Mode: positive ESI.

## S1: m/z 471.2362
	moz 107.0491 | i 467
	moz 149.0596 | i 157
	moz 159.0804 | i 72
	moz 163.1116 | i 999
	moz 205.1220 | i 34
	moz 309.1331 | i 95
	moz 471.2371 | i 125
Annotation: Ion C27H35O7+, likely [M+H]+ of C27H34O7; structure open. (p = 0.76). Eluted at 19.4 min.
Candidates for C27H34O7 [M+H]+, with the chance of each: CC(C)(C)c1cc(CCC(=O)OCC2(COC(=O)CCc3ccc(O)cc3)COC2)ccc1O (in silico) (0.17) | other (0.83)
Assigned peaks: 107.0491 C7H7O+ | 149.0596 C9H9O2+ | 159.0804 C11H11O+ | 163.1116 C11H15O+ | 309.1331 C16H21O6+ loss of C11H14O | 471.2371 C27H35O7+ precursor

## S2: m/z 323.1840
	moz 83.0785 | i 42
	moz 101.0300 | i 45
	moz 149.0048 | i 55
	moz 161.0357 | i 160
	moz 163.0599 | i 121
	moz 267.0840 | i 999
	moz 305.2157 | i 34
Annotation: Tentative composition C18H27O5+. A better scan would help confirm this. Much of the strong signal is not assigned to this ion. Eluted at 19.5 min.

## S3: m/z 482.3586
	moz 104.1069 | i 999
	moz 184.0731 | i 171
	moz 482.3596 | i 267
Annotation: Likely the lipid LPC O-16:0 (C24H52NO6P, [M+H]+). (p = 0.84). Eluted at 19.5 min.
Assigned peaks: 104.1069 C5H14NO+ | 184.0731 C5H15NO4P+ | 482.3596 C24H53NO6P+ precursor

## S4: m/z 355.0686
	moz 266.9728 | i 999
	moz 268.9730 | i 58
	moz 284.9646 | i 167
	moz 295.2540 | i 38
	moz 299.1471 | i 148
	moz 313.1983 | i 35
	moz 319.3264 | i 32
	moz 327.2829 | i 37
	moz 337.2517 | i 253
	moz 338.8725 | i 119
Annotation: Likely inorganic or metal-containing ion. A better scan would help confirm this. (p = 0.78). Eluted at 19.6 min.

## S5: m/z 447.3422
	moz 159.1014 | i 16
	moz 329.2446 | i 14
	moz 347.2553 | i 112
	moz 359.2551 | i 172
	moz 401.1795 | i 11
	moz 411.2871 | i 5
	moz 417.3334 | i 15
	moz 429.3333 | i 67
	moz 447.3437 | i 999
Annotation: Tentative composition C26H48NaO4+. A better scan would help confirm this. (p = 0.65). Eluted at 19.7 min.
Assigned peaks: 159.1014 C8H15O3+ | 329.2446 C20H34NaO2+ loss of C6H14O2 | 347.2553 C20H36NaO3+ loss of C6H12O | 359.2551 C21H36NaO3+ loss of C5H12O | 417.3334 C25H46NaO3+ loss of CH2O | 429.3333 C26H46NaO3+ loss of H2O | 447.3437 C26H48NaO4+ precursor

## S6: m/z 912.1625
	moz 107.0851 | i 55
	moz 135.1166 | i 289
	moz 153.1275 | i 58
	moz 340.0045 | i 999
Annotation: Tentatively 3-Hydroxy-3-methylglutaryl-CoA, CC(O)(CC(=O)O)CC(=O)SCCNC(=O)CCNC(=O)C(O)C(C)(C)COP(=O)(O)OP(=O)(O)OCC1OC(n2cnc3c(N)ncnc32)C(O)C1OP(=O)(O)O or a related isomer (C27H44N7O20P3S, [M+H]+). (p = 0.53). Eluted at 20.0 min.
Candidates for C27H44N7O20P3S [M+H]+, with the chance of each: 3-Hydroxy-3-methylglutaryl-CoA, CC(O)(CC(=O)O)CC(=O)SCCNC(=O)CCNC(=O)C(O)C(C)(C)COP(=O)(O)OP(=O)(O)OCC1OC(n2cnc3c(N)ncnc32)C(O)C1OP(=O)(O)O (0.37) | other (0.63)
Assigned peaks: 107.0851 C8H11+ | 135.1166 C10H15+ | 153.1275 C10H17O+

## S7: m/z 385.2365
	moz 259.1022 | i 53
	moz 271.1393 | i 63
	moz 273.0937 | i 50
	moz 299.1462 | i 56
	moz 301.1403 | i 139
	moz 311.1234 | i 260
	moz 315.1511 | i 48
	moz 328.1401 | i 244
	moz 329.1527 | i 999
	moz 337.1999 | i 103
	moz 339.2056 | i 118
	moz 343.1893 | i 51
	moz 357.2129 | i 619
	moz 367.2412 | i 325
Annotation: Tentative composition C24H33O4+. A better scan would help confirm this. Much of the strong signal is not assigned to this ion. Eluted at 20.1 min.

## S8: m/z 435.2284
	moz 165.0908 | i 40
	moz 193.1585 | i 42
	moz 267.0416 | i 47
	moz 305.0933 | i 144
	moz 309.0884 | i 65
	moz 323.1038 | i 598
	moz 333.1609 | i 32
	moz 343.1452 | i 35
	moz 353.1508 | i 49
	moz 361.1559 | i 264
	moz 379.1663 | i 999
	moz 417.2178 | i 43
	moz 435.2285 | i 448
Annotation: Neutral losses: C4H8 to 379.1663. Ranked ion formulas (unconfirmed): C24H36O5P+, score 0.45. Eluted at 20.2 min.

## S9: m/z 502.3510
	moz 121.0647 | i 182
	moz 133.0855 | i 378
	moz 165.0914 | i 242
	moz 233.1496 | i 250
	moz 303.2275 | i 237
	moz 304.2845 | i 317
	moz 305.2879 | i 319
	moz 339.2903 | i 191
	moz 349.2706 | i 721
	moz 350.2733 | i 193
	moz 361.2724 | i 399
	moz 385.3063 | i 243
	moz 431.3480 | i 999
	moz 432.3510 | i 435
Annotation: By mass alone: 121.0647 C8H9O+. Eluted at 20.3 min.

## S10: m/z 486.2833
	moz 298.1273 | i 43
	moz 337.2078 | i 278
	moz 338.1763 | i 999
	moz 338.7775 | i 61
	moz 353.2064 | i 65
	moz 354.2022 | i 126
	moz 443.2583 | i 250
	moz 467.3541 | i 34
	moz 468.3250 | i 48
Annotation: Tentative composition C28H40NO6+. A better scan would help confirm this. (p = 0.74). Eluted at 20.5 min.
Assigned peaks: 298.1273 C14H20NO6+ loss of C14H20 | 338.1763 C21H24NO3+ loss of C7H16O3 | 354.2022 C19H30O6+•

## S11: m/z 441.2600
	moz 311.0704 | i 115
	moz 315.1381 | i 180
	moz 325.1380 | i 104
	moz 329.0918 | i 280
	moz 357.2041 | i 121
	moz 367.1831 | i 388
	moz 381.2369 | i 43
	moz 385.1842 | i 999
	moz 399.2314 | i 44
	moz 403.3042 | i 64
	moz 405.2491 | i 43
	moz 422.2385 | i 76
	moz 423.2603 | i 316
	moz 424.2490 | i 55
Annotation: The ion is C27H37O5+. A better scan would help confirm this. Much of the strong signal is not assigned to this ion. Eluted at 20.5 min.

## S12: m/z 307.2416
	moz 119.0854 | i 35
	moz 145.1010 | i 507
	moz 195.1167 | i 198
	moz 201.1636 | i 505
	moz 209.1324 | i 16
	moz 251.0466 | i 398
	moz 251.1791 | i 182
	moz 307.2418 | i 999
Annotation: Neutral losses: C4H8 to 251.1791. By mass alone: 145.1010 C11H13+, 119.0854 C9H11+. Eluted at 20.6 min.

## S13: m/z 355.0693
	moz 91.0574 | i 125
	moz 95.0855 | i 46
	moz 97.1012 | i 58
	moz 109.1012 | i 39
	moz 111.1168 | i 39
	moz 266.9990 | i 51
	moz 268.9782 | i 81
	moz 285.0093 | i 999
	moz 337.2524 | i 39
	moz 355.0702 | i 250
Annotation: Likely siloxane background ion. (p = 0.95). Eluted at 20.7 min.

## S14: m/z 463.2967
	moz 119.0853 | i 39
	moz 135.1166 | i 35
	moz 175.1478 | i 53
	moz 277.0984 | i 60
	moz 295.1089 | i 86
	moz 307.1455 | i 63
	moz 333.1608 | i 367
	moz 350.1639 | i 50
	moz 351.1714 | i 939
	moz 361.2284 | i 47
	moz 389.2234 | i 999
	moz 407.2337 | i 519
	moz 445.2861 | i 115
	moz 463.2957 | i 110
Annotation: Neutral losses: H2O to 445.2861, C4H8 to 407.2337. Ranked ion formulas (unconfirmed): C27H44O4P+, score 0.27; C29H39N2O3+, score 0.15. Eluted at 20.8 min.

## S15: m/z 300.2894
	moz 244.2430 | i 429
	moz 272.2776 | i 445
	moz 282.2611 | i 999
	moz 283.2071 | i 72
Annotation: Tentative composition C18H38NO2+. Much of the strong signal is not assigned to this ion. Eluted at 20.9 min.

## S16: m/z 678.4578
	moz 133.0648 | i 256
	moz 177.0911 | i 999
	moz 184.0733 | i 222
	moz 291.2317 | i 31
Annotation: Tentative composition C38H64NO9+. (p = 0.66). Eluted at 20.9 min.
Assigned peaks: 133.0648 C9H9O+ | 177.0911 C11H13O2+ | 184.0733 C9H12O4+•

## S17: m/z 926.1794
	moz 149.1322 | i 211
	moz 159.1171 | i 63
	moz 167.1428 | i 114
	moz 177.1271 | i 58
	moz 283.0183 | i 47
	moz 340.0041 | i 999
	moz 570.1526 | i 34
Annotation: By mass alone: 159.1171 C12H15+, 149.1322 C11H17+. Eluted at 21.0 min.

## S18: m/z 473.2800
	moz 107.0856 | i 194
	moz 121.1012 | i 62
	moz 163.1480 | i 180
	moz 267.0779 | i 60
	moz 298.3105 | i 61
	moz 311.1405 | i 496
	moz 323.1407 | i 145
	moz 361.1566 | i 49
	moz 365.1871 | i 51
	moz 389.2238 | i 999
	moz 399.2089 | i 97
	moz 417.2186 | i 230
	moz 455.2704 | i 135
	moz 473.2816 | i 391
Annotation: Neutral losses: H2O to 455.2704, C4H8 to 417.2186. Ranked ion formulas (unconfirmed): C28H42O4P+, score 0.51. If right, neutral C28H41O4P, [M+H]+. Assuming C28H42O4P+: fragment formulas: 455.2704 C28H40O3P+, 417.2186 C24H34O4P+, 399.2089 C24H32O3P+, 389.2238 C23H34O3P+, 365.1871 C20H30O4P+, 361.1566 C20H26O4P+, 323.1407 C17H24O4P+, 311.1405 C16H24O4P+, 267.0779 C13H16O4P+, 163.1480 C12H19+, 121.1012 C9H13+, 107.0856 C8H11+. Eluted at 21.0 min.

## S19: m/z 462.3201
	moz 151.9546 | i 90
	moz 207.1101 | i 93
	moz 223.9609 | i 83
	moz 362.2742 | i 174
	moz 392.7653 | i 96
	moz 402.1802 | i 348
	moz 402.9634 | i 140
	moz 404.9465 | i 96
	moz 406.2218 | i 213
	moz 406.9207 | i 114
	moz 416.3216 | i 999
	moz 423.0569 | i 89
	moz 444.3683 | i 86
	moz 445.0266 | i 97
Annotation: Tentative composition C27H44NO5+. A better scan would help confirm this. Eluted at 21.6 min.

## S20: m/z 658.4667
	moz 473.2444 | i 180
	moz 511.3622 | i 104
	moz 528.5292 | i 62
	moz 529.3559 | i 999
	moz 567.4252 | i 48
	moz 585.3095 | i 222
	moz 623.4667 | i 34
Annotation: The ion is C39H64NO7+. A better scan would help confirm this. Eluted at 21.7 min.

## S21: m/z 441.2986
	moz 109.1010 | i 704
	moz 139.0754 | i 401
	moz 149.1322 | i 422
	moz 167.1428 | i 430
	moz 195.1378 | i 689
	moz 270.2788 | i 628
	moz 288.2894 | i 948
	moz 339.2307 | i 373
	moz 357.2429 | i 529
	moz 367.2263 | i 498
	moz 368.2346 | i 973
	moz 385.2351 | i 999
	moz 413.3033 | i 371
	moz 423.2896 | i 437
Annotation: Neutral losses: H2O to 423.2896, CO to 413.3033, C4H8 to 385.2351. By mass alone: 149.1322 C11H17+, 109.1010 C8H13+. Eluted at 21.7 min.

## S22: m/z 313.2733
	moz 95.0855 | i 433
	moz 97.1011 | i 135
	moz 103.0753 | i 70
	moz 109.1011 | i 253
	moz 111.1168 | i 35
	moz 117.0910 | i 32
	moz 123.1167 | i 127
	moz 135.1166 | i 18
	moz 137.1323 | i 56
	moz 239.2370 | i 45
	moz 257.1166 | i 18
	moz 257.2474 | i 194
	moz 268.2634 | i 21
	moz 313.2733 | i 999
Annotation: Likely the lipid MG 16:0 (C19H38O4, [M+H-H2O]+). (p = 0.73). Eluted at 21.8 min.
Assigned peaks: 95.0855 C7H11+ | 97.1011 C7H13+ | 103.0753 C5H11O2+ | 109.1011 C8H13+ | 111.1168 C8H15+ | 117.0910 C6H13O2+ loss of C13H24O | 123.1167 C9H15+ loss of C10H22O3 | 135.1166 C10H15+ loss of C9H22O3 | 137.1323 C10H17+ loss of C9H20O3 | 239.2370 C16H31O+ loss of C3H6O2 | 257.2474 C16H33O2+ loss of C3H4O | 313.2733 C19H37O3+ precursor

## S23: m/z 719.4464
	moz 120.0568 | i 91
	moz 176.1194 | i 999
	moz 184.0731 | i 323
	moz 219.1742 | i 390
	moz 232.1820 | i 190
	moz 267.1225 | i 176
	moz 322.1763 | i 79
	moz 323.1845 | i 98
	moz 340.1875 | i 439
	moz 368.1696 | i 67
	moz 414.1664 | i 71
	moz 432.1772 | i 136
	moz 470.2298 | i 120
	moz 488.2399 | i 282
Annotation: Ranked ion formulas (unconfirmed): C39H63N2O10+, score 0.09. Eluted at 21.9 min.

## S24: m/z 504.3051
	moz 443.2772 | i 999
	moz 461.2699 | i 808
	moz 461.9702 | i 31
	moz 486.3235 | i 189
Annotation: Likely the lipid LPE 18:0 (C23H48NO7P, [M+Na]+). A better scan would help confirm this. (p = 0.89). Eluted at 21.9 min.

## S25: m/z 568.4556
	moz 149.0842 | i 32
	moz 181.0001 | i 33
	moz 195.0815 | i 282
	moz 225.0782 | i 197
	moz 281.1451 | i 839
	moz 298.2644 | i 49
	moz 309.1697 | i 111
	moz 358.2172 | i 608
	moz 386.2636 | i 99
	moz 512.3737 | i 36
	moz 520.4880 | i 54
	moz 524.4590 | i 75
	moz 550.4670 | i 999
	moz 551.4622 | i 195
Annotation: Tentative composition C33H62NO6+. A better scan would help confirm this. Much of the strong signal is not assigned to this ion. Eluted at 22.0 min.

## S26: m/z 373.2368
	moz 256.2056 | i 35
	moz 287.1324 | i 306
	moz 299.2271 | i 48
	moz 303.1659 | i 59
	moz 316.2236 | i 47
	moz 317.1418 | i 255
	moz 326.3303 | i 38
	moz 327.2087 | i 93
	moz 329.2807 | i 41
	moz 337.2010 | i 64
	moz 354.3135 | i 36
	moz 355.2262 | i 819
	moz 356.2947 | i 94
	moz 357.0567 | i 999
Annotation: Tentative composition C23H33O4+. Much of the strong signal is not assigned to this ion. Eluted at 22.0 min.

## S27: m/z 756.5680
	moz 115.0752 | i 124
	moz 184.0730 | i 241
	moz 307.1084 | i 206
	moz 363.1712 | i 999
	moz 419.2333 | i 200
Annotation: Ranked ion formulas (unconfirmed): C46H79NO5P+, score 0.27. Eluted at 22.1 min.

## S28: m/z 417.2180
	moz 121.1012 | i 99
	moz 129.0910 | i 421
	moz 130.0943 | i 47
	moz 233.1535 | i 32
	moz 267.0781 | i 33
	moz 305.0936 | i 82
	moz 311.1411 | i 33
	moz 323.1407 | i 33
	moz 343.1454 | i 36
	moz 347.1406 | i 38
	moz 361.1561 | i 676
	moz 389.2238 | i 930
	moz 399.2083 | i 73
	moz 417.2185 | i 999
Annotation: Neutral losses: CO to 389.2238, C4H8 to 361.1561. Ranked ion formulas (unconfirmed): C23H30FN2O4+, score 0.61; C24H34O4P+, score 0.34. If right, neutral C23H29FN2O4, [M+H]+. Assuming C23H30FN2O4+: peaks explained: 399.2083 C23H28FN2O3+, 389.2238 C22H30FN2O3+, 361.1561 C19H22FN2O4+, 347.1406 C18H20FN2O4+, 305.0936 C15H14FN2O4+, 129.0910 C7H13O2+. Eluted at 22.2 min.

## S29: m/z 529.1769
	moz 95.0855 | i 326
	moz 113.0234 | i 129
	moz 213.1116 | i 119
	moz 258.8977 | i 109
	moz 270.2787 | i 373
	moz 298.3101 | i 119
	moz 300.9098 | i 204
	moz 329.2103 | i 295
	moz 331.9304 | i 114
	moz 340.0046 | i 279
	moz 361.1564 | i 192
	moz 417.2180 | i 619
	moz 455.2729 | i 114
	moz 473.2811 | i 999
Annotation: By mass alone: 113.0234 C5H5O3+, 95.0855 C7H11+. Eluted at 22.2 min.

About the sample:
Sample origin: Homo sapiens
MS platform: LTQ Orbitrap Velos
Preparation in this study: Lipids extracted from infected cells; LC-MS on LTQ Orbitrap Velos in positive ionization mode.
Run details: strain: 2B4; material: cells; dose: MOI 5; method: lipidomics, positive ionization, LTQ Orbitrap Velos; treatment: icSARS-CoV infection; time: 36 h post-infection
Data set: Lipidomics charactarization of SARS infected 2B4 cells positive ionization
